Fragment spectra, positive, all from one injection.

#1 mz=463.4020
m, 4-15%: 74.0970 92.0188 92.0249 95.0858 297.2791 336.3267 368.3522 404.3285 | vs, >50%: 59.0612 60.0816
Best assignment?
By mass alone: 92.0249 C4H2N3+, 74.0970 C4H12N+. Retention time: 6.4 min.

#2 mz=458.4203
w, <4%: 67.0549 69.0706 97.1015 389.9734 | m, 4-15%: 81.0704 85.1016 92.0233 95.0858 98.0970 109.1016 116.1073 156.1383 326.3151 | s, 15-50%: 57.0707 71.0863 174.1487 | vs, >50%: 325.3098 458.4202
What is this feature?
Ion formula C27H56NO4+; adduct and structure open. Likely class: Fatty Acyls. (p = 0.98). Retention time: 6.4 min.
Fragment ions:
  m/z 458.4202 C27H56NO4+ (precursor)
  m/z 174.1487 C9H20NO2+
  m/z 156.1383 C9H18NO+
  m/z 116.1073 C6H14NO+
  m/z 109.1016 C8H13+
  m/z 98.0970 C6H12N+
  m/z 97.1015 C7H13+
  m/z 95.0858 C7H11+
  m/z 85.1016 C6H13+
  m/z 81.0704 C6H9+
  m/z 71.0863 C5H11+
  m/z 69.0706 C5H9+
  m/z 67.0549 C5H7+
  m/z 57.0707 C4H9+

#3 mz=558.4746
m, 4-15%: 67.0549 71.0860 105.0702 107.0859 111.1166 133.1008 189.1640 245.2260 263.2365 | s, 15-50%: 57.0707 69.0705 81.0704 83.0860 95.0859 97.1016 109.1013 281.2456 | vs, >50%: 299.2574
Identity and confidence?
Ion C32H64NO6+, likely [M+NH4]+ of C32H60O6; structure open. (p = 0.89). Retention time: 6.4 min.
Fragment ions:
  m/z 189.1640 C14H21+
  m/z 133.1008 C10H13+
  m/z 111.1166 C8H15+
  m/z 109.1013 C8H13+
  m/z 107.0859 C8H11+
  m/z 105.0702 C8H9+
  m/z 97.1016 C7H13+
  m/z 95.0859 C7H11+
  m/z 83.0860 C6H11+
  m/z 81.0704 C6H9+
  m/z 71.0860 C5H11+
  m/z 69.0705 C5H9+
  m/z 67.0549 C5H7+
  m/z 57.0707 C4H9+

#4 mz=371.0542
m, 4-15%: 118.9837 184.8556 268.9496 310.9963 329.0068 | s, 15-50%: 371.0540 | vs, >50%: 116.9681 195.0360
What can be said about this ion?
Likely metal adduct ion. (p = 0.78). Retention time: 6.5 min.

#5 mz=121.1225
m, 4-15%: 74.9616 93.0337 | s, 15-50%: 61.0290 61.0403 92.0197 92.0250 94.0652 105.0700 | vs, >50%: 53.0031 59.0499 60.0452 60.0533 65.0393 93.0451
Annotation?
Not annotated. Retention time: 6.5 min.

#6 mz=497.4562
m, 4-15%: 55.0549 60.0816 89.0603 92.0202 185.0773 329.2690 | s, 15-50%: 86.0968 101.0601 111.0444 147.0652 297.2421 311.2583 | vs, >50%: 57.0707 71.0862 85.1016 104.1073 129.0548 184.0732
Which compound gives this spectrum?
By mass alone: 129.0548 C6H9O3+, 111.0444 C6H7O2+, 104.1073 C5H14NO+, 101.0601 C5H9O2+, 89.0603 C4H9O2+, 86.0968 C5H12N+, 85.1016 C6H13+, 71.0862 C5H11+, 55.0549 C4H7+. Retention time: 6.5 min.

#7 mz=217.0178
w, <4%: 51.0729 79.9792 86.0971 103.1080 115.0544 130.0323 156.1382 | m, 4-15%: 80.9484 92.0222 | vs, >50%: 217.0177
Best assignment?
Likely inorganic or metal-containing ion. A better scan would help confirm this. (p = 0.78). Retention time: 6.5 min.

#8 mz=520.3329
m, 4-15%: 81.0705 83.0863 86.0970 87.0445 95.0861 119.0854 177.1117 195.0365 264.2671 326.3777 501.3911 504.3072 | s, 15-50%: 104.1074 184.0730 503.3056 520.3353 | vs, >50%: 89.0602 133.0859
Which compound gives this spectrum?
By mass alone: 133.0859 C6H13O3+, 119.0854 C9H11+, 104.1074 C5H14NO+, 95.0861 C7H11+, 89.0602 C4H9O2+, 87.0445 C4H7O2+, 86.0970 C5H12N+, 83.0863 C6H11+, 81.0705 C6H9+. Retention time: 6.5 min.

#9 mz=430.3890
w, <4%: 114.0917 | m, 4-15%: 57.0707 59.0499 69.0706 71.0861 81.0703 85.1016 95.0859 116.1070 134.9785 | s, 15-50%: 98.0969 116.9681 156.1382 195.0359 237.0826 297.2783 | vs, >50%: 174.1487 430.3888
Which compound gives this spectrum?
Ion C25H52NO4+, likely [M+H]+ of C25H51NO4; structure open. (p = 0.81). Retention time: 6.5 min.
Candidates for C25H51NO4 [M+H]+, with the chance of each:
  CCCCCCCCCCCCCCCC(=O)OC(C)CN(CC(C)O)CC(C)O (in silico): 17%
  none of these: 83%
Fragment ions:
  m/z 430.3888 C25H52NO4+ (precursor)
  m/z 174.1487 C9H20NO2+
  m/z 156.1382 C9H18NO+
  m/z 116.1070 C6H14NO+
  m/z 114.0917 C6H12NO+
  m/z 98.0969 C6H12N+
  m/z 95.0859 C7H11+
  m/z 85.1016 C6H13+
  m/z 81.0703 C6H9+
  m/z 71.0861 C5H11+
  m/z 69.0706 C5H9+
  m/z 59.0499 C3H7O+
  m/z 57.0707 C4H9+

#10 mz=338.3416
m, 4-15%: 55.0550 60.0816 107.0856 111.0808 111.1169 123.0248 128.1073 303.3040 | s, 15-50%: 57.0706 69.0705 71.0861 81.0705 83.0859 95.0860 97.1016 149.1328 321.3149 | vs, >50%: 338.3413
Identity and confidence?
A weak lead: FA 22:1 amide, C22H43NO, [M+H]+. (p = 0.57). Retention time: 6.5 min.
Fragment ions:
  m/z 338.3413 C22H44NO+ (precursor)
  m/z 149.1328 C11H17+
  m/z 128.1073 C7H14NO+
  m/z 111.1169 C8H15+
  m/z 111.0808 C7H11O+
  m/z 107.0856 C8H11+
  m/z 97.1016 C7H13+
  m/z 95.0860 C7H11+
  m/z 83.0859 C6H11+
  m/z 81.0705 C6H9+
  m/z 71.0861 C5H11+
  m/z 69.0705 C5H9+
  m/z 60.0816 C3H10N+
  m/z 57.0706 C4H9+
  m/z 55.0550 C4H7+

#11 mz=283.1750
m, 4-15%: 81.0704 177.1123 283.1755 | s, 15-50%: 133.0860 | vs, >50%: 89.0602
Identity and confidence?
Likely Hexaethylene glycol, OCCOCCOCCOCCOCCOCCO or a close isomer (C12H26O7, [M+H]+). Likely class: Organooxygen compounds. (p = 0.76). Retention time: 6.6 min.
Candidates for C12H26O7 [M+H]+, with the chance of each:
  Hexaethylene glycol, OCCOCCOCCOCCOCCOCCO: 46%
  none of these: 54%
Fragment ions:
  m/z 283.1755 C12H27O7+ (precursor)
  m/z 177.1123 C8H17O4+
  m/z 133.0860 C6H13O3+
  m/z 89.0602 C4H9O2+
  m/z 81.0704 C6H9+

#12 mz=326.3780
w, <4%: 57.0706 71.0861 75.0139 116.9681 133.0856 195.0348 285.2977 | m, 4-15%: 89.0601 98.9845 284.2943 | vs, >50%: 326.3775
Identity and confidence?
Tentative composition C22H48N+. The call may need more than this one scan. Retention time: 6.6 min.

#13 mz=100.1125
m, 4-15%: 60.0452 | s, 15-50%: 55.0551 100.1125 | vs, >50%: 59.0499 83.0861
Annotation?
Ion formula C6H14N+; adduct and structure open. (p = 0.97). Retention time: 6.6 min.
Fragment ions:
  m/z 100.1125 C6H14N+ (precursor)
  m/z 83.0861 C6H11+
  m/z 55.0551 C4H7+

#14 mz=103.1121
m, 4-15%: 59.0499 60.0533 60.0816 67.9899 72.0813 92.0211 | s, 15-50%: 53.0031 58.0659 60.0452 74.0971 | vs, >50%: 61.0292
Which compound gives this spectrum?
By mass alone: 74.0971 C4H12N+, 72.0813 C4H10N+, 59.0499 C3H7O+, 58.0659 C3H8N+. Retention time: 6.6 min.

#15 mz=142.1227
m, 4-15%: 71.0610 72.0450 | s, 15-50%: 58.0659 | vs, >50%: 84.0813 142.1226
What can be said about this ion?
Ion C8H16NO+, likely [M+H]+ of C8H15NO; structure open. (p = 0.72). Retention time: 6.7 min.
Fragment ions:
  m/z 142.1226 C8H16NO+ (precursor)
  m/z 84.0813 C5H10N+
  m/z 72.0450 C3H6NO+
  m/z 58.0659 C3H8N+

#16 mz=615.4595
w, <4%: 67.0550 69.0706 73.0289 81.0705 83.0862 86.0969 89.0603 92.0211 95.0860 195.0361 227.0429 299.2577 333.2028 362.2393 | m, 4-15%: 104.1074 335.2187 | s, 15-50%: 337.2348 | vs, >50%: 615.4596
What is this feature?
Tentative composition C36H64NaO6+. (p = 0.70). Retention time: 6.7 min.
Fragment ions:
  m/z 615.4596 C36H64NaO6+ (precursor)
  m/z 337.2348 C18H34NaO4+
  m/z 95.0860 C7H11+
  m/z 83.0862 C6H11+
  m/z 81.0705 C6H9+
  m/z 73.0289 C3H5O2+
  m/z 69.0706 C5H9+
  m/z 67.0550 C5H7+

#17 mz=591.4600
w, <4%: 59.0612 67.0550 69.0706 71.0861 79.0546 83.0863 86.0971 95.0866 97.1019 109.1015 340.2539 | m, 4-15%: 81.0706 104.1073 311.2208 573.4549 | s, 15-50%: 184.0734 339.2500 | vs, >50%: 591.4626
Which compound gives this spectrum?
By mass alone: 109.1015 C8H13+, 104.1073 C5H14NO+, 97.1019 C7H13+, 86.0971 C5H12N+, 83.0863 C6H11+, 81.0706 C6H9+, 79.0546 C6H7+, 71.0861 C5H11+, 69.0706 C5H9+. Retention time: 6.7 min.

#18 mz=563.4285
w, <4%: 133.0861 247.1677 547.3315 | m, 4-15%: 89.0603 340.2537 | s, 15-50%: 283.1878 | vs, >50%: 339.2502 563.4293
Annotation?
Tentative composition C32H60NaO6+. Retention time: 6.7 min.

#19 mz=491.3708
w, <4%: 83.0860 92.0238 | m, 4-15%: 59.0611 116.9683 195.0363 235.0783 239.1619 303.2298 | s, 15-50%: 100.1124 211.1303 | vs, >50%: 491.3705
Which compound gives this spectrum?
Ion C28H52NaO5+, likely [M+Na]+ of C28H52O5; structure open. Another ion of the same compound would help confirm this. (p = 0.71). Retention time: 6.7 min.
Fragment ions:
  m/z 491.3705 C28H52NaO5+ (precursor)
  m/z 303.2298 C18H32NaO2+
  m/z 239.1619 C12H24NaO3+
  m/z 211.1303 C10H20NaO3+
  m/z 83.0860 C6H11+

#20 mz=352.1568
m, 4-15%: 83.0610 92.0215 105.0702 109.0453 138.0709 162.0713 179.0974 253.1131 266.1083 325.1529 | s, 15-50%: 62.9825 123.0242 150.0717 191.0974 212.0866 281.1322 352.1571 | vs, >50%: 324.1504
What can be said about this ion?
By mass alone: 105.0702 C8H9+, 83.0610 C4H7N2+. Retention time: 6.7 min.

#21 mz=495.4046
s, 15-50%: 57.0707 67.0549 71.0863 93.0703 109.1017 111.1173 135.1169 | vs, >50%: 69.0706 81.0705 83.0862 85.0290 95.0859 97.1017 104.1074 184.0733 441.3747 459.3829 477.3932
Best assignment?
Losses from the precursor: 3 H2O to 441.3747. By mass alone: 135.1169 C10H15+, 111.1173 C8H15+, 109.1017 C8H13+, 104.1074 C5H14NO+, 97.1017 C7H13+, 95.0859 C7H11+, 93.0703 C7H9+, 85.0290 C4H5O2+, 83.0862 C6H11+, 81.0705 C6H9+, 71.0863 C5H11+, 69.0706 C5H9+, 67.0549 C5H7+. Retention time: 6.7 min.

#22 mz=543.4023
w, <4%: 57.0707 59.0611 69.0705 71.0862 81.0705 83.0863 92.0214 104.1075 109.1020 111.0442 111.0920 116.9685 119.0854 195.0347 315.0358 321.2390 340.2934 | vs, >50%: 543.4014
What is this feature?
Tentative composition C32H56NaO5+. Another ion of the same compound would help confirm this. Retention time: 6.7 min.

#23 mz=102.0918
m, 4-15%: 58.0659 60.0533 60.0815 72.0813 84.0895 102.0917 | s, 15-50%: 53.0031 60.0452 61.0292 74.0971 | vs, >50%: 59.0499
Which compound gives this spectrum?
Tentative composition C5H12NO+. (p = 0.90). Retention time: 6.8 min.
Fragment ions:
  m/z 102.0917 C5H12NO+ (precursor)
  m/z 74.0971 C4H12N+
  m/z 72.0813 C4H10N+
  m/z 60.0815 C3H10N+
  m/z 60.0452 C2H6NO+
  m/z 59.0499 C3H7O+
  m/z 58.0659 C3H8N+

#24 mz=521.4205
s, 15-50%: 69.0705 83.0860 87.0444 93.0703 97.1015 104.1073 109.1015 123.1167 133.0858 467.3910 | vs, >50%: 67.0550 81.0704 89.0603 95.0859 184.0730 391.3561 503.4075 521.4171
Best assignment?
Losses from the precursor: 3 H2O to 467.3910. By mass alone: 123.1167 C9H15+, 109.1015 C8H13+, 104.1073 C5H14NO+, 97.1015 C7H13+, 95.0859 C7H11+, 93.0703 C7H9+, 89.0603 C4H9O2+, 87.0444 C4H7O2+, 83.0860 C6H11+, 81.0704 C6H9+, 69.0705 C5H9+, 67.0550 C5H7+. Retention time: 6.8 min.

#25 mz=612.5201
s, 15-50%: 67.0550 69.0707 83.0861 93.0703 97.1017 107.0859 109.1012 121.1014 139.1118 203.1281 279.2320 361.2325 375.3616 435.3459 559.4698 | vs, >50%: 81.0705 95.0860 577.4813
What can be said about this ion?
Tentative composition C36H70NO6+. (p = 0.53). Retention time: 6.8 min.
Fragment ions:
  m/z 279.2320 C18H31O2+
  m/z 203.1281 C10H19O4+
  m/z 139.1118 C9H15O+
  m/z 121.1014 C9H13+
  m/z 109.1012 C8H13+
  m/z 107.0859 C8H11+
  m/z 97.1017 C7H13+
  m/z 95.0860 C7H11+
  m/z 93.0703 C7H9+
  m/z 83.0861 C6H11+
  m/z 81.0705 C6H9+
  m/z 69.0707 C5H9+
  m/z 67.0550 C5H7+

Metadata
Mass spectrometer: Q-Exactive MS
Study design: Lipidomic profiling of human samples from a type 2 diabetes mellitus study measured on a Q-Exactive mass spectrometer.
Run type: pooled QC
Data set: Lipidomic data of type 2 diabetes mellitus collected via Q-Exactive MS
